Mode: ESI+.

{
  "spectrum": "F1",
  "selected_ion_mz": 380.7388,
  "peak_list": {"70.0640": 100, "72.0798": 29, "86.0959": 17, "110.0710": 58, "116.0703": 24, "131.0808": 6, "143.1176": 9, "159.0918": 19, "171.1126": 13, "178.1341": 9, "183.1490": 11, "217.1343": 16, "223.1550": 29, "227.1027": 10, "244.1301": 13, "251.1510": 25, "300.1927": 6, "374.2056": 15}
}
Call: By mass alone: 131.0808 C5H11N2O2+, 116.0703 C5H10NO2+, 86.0959 C5H12N+, 72.0798 C4H10N+, 70.0640 C4H8N+. Commonly read as 86.0959 (leucine or isoleucine immonium), 70.0640 (proline immonium), though other structures fit. It comes off at 5.2 min.

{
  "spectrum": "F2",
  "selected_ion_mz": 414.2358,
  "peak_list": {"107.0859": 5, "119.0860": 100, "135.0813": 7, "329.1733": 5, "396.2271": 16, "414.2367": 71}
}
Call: Losses from the precursor: H2O to 396.2271. By mass alone: 119.0860 C9H11+. Formula candidates: C23H32N3O4+ 0.49. It comes off at 10.8 min.

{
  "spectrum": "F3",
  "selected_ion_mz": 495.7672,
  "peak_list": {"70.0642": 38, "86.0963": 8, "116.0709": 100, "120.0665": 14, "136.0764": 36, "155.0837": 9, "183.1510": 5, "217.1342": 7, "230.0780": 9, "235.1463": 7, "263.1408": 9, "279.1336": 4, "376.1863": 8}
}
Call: By mass alone: 116.0709 C5H10NO2+, 86.0963 C5H12N+, 70.0642 C4H8N+. Commonly read as 70.0642 (proline immonium), though other structures fit. It comes off at 6.0 min.

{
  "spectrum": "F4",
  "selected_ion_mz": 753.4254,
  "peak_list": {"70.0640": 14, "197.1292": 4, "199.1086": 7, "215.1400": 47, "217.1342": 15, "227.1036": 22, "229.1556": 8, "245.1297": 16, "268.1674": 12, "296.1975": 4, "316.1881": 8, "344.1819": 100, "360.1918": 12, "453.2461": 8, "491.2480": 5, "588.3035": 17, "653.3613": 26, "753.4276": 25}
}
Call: By mass alone: 70.0640 C4H8N+. It comes off at 5.6 min.

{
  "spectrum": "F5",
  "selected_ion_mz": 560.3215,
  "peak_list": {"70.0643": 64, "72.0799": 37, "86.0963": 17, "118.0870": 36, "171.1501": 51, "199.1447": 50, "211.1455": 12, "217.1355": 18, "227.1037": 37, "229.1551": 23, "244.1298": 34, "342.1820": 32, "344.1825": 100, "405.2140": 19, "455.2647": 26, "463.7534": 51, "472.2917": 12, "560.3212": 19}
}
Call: By mass alone: 118.0870 C5H12NO2+, 86.0963 C5H12N+, 72.0799 C4H10N+, 70.0643 C4H8N+. Commonly read as 86.0963 (leucine or isoleucine immonium), 70.0643 (proline immonium), though other structures fit. It comes off at 6.7 min.

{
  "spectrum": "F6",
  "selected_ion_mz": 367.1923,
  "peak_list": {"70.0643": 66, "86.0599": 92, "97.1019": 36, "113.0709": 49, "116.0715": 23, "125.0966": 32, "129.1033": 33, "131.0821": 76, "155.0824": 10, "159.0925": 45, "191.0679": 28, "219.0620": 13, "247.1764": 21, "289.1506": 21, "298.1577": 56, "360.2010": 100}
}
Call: By mass alone: 116.0715 C5H10NO2+, 97.1019 C7H13+, 86.0599 C4H8NO+, 70.0643 C4H8N+. Commonly read as 70.0643 (proline immonium), though other structures fit. It comes off at 3.6 min.

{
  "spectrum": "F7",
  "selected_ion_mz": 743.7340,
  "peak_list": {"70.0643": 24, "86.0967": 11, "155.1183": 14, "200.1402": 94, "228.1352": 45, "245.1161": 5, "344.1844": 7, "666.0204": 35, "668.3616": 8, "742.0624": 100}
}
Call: By mass alone: 86.0967 C5H12N+, 70.0643 C4H8N+. Commonly read as 70.0643 (proline immonium), though other structures fit. It comes off at 7.8 min.

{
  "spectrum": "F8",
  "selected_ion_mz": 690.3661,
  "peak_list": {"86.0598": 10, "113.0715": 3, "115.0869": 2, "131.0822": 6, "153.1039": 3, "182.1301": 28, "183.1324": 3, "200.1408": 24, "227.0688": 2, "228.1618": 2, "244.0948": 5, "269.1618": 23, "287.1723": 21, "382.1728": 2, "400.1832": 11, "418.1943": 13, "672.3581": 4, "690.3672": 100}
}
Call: Losses from the precursor: H2O to 672.3581. By mass alone: 153.1039 C8H13N2O+, 115.0869 C5H11N2O+, 113.0715 C5H9N2O+, 86.0598 C4H8NO+. It comes off at 2.0 min.

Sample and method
Source: Burkholderia dolosa
Instrument: impact II
Sample metadata: time: 48 h; strain: AU0158; extract: solid-phase extraction; medium: LB
Title: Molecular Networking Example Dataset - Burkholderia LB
